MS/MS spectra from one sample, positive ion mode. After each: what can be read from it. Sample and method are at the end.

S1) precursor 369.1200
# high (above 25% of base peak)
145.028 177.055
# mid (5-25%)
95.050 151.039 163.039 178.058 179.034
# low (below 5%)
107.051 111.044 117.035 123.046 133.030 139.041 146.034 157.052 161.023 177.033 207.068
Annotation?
[M+H]+ of C17H20O9; probably 3-O-Feruloylquinic acid, COc1cc(C=CC(=O)OC2CC(O)(C(=O)O)CC(O)C2O)ccc1O or a near isomer. RT 1.0 min.
Peak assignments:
  179.034: C9H7O4+
  177.055: C10H9O3+
  163.039: C9H7O3+
  161.023: C9H5O3+
  151.039: C8H7O3+
  145.028: C9H5O2+
  111.044: C6H7O2+
  95.050: C6H7O+
Ranked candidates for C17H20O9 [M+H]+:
  4-Feruloylquinic acid, COc1cc(C=CC(=O)OC2C(O)CC(O)(C(=O)O)CC2O)ccc1O, p=0.09
  3-O-Feruloylquinic acid, COc1cc(C=CC(=O)OC2CC(O)(C(=O)O)CC(O)C2O)ccc1O, p=0.08
  COc1ccc(C=CC(=O)OC2C(O)CC(O)(C(=O)O)CC2O)cc1O, p=0.03
  other, p=0.80

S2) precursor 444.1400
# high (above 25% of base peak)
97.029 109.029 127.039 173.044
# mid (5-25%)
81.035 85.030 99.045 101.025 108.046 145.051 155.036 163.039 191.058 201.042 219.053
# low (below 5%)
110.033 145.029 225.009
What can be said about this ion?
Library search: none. Formula: undetermined. Low-mass fragments fit 109.029 C6H5O2+, 97.029 C5H5O2+. RT 0.7 min.

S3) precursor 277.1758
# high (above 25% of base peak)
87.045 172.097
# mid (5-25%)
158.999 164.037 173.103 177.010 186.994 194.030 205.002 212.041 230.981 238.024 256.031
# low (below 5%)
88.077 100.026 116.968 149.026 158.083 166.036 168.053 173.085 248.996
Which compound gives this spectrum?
Tentative composition C12H25N2O5+. This scan alone may not settle the call. RT 0.6 min.
Peak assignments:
  172.097: C8H14NO3+
  87.045: C4H7O2+

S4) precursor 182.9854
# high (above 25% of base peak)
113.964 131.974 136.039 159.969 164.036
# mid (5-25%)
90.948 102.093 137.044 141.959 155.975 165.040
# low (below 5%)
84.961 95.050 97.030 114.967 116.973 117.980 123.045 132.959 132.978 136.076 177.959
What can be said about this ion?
Likely inorganic or metal-containing ion. RT 0.6 min.

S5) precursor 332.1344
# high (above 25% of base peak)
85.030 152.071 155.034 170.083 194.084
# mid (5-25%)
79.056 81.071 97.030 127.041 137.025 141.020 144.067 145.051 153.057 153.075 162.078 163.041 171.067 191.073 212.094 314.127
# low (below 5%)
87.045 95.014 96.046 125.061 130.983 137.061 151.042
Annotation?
Composition C14H22NO8+; not identified further. This scan alone may not settle the call. RT 0.7 min.

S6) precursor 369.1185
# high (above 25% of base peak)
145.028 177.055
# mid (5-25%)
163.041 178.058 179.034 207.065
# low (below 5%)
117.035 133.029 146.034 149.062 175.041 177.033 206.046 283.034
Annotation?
[M+H]+ of C17H20O9; probably 3-O-Feruloylquinic acid, COc1cc(C=CC(=O)OC2CC(O)(C(=O)O)CC(O)C2O)ccc1O or a near isomer. This scan alone may not settle the call. RT 0.7 min.
Peak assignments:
  207.065: C11H11O4+
  179.034: C9H7O4+
  177.055: C10H9O3+
  145.028: C9H5O2+
Ranked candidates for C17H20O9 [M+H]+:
  4-Feruloylquinic acid, COc1cc(C=CC(=O)OC2C(O)CC(O)(C(=O)O)CC2O)ccc1O, p=0.09
  3-O-Feruloylquinic acid, COc1cc(C=CC(=O)OC2CC(O)(C(=O)O)CC(O)C2O)ccc1O, p=0.07
  COc1ccc(C=CC(=O)OC2C(O)CC(O)(C(=O)O)CC2O)cc1O, p=0.03
  other, p=0.81

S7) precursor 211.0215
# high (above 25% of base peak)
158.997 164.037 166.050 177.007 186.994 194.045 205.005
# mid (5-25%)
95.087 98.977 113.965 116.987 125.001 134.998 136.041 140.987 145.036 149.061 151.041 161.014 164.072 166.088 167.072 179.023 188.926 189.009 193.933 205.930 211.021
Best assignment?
Composition C7H8NaO6+; not identified further. This ion alone may not settle the call. Much of the strong signal is not assigned to this ion. RT 0.6 min.

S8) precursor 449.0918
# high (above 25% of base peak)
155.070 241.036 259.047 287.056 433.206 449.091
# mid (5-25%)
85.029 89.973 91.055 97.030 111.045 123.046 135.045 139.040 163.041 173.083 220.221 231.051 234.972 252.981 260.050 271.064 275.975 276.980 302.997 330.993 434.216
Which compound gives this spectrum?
Tentatively COC(=O)C1OC(OC2(C(=O)OC)OC(C(=O)OC)C(O)C2O)C(O)C(O)C1O or a related isomer (C15H22O14, [M+Na]+). RT 0.9 min.

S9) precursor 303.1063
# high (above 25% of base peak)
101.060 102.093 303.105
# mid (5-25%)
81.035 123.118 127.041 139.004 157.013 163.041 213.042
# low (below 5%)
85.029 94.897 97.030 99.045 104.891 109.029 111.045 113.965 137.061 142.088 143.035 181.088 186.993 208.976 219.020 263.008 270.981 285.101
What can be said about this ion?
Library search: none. Formula: undetermined. Low-mass fragments fit 111.045 C6H7O2+, 109.029 C6H5O2+, 101.060 C5H9O2+. RT 0.8 min.

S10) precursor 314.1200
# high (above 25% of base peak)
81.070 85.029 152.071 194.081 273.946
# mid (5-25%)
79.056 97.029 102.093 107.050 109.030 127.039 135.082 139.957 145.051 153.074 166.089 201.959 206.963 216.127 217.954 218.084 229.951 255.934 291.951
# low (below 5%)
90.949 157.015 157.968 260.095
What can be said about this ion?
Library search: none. Tentative formulas, best first: C18H17FNO3+ (score 0.11, explains 56%). Low-mass fragments fit 145.051 C7H5N4+, 127.039 C6H7O3+, 107.050 C7H7O+, 97.029 C5H5O2+, 85.029 C4H5O2+, 81.070 C6H9+. RT 0.6 min.

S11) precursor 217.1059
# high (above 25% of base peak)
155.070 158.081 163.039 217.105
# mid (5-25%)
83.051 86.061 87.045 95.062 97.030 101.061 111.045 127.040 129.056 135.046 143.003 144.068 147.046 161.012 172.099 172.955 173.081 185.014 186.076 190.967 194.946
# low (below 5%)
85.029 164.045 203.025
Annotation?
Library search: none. Formula: undetermined. Low-mass fragments fit 111.045 C6H7O2+, 87.045 C4H7O2+. RT 0.6 min.

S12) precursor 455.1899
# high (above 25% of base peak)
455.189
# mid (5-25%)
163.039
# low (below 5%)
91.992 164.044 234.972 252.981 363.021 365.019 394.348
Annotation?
Tentatively 1,4,7,14,17,20-hexaoxacyclohexacosane-8,13,21,26-tetrone, O=C1CCCCC(=O)OCCOCCOC(=O)CCCCC(=O)OCCOCCO1 (C20H32O10, [M+Na]+). Class: Carboxylic acids and derivatives. This ion alone may not settle the call. RT 0.8 min.
Peak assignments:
  455.189: C20H32NaO10+ precursor
  163.039: C9H7O3+

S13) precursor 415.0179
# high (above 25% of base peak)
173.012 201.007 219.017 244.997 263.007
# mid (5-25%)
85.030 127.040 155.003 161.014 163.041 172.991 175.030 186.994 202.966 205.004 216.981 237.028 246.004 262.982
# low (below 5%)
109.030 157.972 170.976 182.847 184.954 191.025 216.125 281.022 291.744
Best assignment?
Likely metal adduct ion. RT 0.8 min.

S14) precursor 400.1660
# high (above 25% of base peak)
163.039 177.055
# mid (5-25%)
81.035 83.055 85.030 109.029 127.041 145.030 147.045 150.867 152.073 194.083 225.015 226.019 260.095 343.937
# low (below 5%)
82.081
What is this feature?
Tentative composition C24H22N3O3+. RT 1.0 min.
Peak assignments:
  177.055: C10H9O3+
  163.039: C9H7O3+
  147.045: C9H7O2+
  145.030: C9H5O2+
  109.029: C6H5O2+
  85.030: C4H5O2+

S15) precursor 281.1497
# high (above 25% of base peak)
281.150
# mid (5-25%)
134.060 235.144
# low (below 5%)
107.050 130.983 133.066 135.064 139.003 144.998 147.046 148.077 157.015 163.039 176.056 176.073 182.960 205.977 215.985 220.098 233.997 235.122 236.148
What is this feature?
Tentative composition C14H21N2O4+. This scan alone may not settle the call. RT 0.8 min.
Peak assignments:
  281.150: C14H21N2O4+ precursor
  235.144: C13H19N2O2+
  220.098: C12H14NO3+
  163.039: C9H7O3+
  134.060: C8H8NO+
  107.050: C7H7O+

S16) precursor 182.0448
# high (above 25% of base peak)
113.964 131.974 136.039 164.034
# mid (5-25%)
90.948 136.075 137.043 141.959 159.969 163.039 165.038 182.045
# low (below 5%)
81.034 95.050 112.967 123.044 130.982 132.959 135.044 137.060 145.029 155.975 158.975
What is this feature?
Likely DIBOA, O=C1C(O)Oc2ccccc2N1O (C8H7NO4, [M+H]+). Much of the strong signal is not assigned to this ion. RT 0.7 min.

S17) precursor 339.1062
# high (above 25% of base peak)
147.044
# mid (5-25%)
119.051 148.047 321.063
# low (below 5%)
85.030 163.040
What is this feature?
Tentative composition C16H19O8+. This scan alone may not settle the call. RT 0.9 min.
Peak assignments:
  147.044: C9H7O2+

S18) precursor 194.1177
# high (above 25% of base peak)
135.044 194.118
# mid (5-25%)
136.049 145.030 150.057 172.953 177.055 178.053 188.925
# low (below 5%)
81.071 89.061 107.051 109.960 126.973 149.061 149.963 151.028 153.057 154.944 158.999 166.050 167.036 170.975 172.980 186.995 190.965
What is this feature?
Composition C11H16NO2+; not identified further. RT 0.8 min.

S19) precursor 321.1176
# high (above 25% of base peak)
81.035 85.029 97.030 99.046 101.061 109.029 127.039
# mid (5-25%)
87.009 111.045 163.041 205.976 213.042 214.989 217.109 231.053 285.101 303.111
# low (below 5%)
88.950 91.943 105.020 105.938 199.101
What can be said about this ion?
Tentative composition C13H21O9+. This ion alone may not settle the call. RT 0.8 min.
Peak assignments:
  127.039: C6H7O3+
  111.045: C6H7O2+
  109.029: C6H5O2+
  85.029: C4H5O2+

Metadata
Organism: Zea mays
MS platform: Q-Exactive
Health: healthy
Method: Q-Exactive LC-MS/MS
Dataset: 3D-Maize I
MassIVE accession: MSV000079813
